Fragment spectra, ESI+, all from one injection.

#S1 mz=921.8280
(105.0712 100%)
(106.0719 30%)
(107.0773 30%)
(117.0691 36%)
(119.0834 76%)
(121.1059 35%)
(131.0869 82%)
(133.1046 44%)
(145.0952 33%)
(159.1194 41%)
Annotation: Best ion formula, uncertain: C61H109O5+. Eluted at 5.4 min.

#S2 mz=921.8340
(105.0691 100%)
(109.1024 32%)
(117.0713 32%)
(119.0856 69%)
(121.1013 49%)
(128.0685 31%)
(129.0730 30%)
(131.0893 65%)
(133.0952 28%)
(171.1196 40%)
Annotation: Best ion formula, uncertain: C61H109O5+. Eluted at 5.5 min.

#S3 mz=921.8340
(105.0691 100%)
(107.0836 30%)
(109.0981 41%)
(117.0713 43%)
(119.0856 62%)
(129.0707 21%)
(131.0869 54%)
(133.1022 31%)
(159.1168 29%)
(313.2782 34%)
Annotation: Best ion formula, uncertain: C61H109O5+. Much of the strong signal is not assigned to this ion. Eluted at 5.5 min.

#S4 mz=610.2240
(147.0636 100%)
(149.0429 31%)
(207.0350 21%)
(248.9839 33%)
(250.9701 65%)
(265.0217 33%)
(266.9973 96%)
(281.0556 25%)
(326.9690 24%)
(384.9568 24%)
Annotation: Reads as siloxane background ion. A better scan would help confirm this. Eluted at 7.2 min.

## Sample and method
Species: Gambierdiscus balechii
Run details: material: dinoflagellate cell extract; strain: Gtox112513; method: DDA UPLC-HRMS/MS
Title: Global mass spectrometric analysis reveals chemical diversity of secondary metabolites and 44-methylgambierone production in Philippine Gambierdiscus strains
Keywords: maitotoxin, marine toxins, ciguatoxin, ciguatera poisoning, dinoflagellates, secondary metabolites
Repository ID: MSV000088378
